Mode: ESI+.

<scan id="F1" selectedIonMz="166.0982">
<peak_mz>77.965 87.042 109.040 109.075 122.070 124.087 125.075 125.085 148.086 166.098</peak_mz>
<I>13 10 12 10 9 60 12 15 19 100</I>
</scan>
Ion C8H12N3O+, likely [M+H]+ of C8H11N3O; structure open. RT 8.6 min.
Assigned peaks: 166.098 C8H12N3O+ precursor | 148.086 C8H10N3+ (loss of H2O) | 124.087 C6H10N3+ (loss of C2H2O) | 109.075 C6H9N2+ (loss of C2H3NO) | 109.040 C5H5N2O+ (loss of C3H7N)
Possible structures for C8H11N3O [M+H]+ (probability): N-(2,5-dimethylpyrimidin-4-yl)acetamide, CC(=O)Nc1nc(C)ncc1C (in silico), p=9% | CC(=O)Nc1cnc(C)nc1C (in silico), p=4% | CC(=O)Nc1nc(C)cnc1C (in silico), p=4% | none of these, p=83%

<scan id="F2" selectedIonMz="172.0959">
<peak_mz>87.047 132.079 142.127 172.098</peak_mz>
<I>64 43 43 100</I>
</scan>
Tentative composition C8H14NO3+. This scan alone may not settle the call. RT 8.7 min.

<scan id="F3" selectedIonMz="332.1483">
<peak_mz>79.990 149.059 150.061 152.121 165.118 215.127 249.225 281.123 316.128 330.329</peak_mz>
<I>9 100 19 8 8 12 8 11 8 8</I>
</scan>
Tentative composition C18H22NO5+. This scan alone may not settle the call. RT 8.7 min.
Assigned peaks: 149.059 C9H9O2+

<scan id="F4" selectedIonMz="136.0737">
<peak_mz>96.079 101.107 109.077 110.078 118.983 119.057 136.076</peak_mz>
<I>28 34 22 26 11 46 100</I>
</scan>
No confident formula. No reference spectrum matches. RT 8.7 min.

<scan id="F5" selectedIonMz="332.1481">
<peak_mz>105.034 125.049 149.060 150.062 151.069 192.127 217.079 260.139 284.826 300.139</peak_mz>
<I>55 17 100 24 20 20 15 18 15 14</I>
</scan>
Tentative composition C18H22NO5+. This scan alone may not settle the call. RT 8.7 min.
Assigned peaks: 149.060 C9H9O2+ | 105.034 C7H5O+
Possible structures for C18H18O5 [M+NH4]+ (probability): Diethylene glycol dibenzoate, O=C(OCCOCCOC(=O)c1ccccc1)c1ccccc1, p=22% | none of these, p=78%

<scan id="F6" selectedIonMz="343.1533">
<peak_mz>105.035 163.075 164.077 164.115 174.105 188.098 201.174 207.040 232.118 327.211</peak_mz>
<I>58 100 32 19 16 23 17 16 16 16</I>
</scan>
[M+H]+ of C20H22O5; a weak lead is Di(propylene glycol) dibenzoate, CC(COCC(C)OC(=O)c1ccccc1)OC(=O)c1ccccc1 or something close to it. Much of the strong signal is not assigned to this ion. RT 8.7 min.

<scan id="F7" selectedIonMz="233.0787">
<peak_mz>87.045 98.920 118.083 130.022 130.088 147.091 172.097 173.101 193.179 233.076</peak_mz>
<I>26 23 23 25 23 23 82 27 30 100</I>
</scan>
Low-mass fragments fit 130.088 C6H12NO2+, 87.045 C4H7O2+. No confident formula. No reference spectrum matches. RT 8.7 min.

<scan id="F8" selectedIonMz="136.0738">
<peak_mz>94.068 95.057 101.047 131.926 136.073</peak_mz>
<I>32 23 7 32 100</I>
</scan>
Tentative composition C6H11NNaO+. This scan alone may not settle the call. RT 8.7 min.

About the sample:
Organism or sample type: Homo sapiens
Acquired on: maXis (Bruker Daltonics maXis series)
Study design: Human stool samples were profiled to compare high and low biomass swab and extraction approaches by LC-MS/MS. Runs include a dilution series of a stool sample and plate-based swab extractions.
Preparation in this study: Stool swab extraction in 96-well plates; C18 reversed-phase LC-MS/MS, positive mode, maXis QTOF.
Run details: material: human stool
Data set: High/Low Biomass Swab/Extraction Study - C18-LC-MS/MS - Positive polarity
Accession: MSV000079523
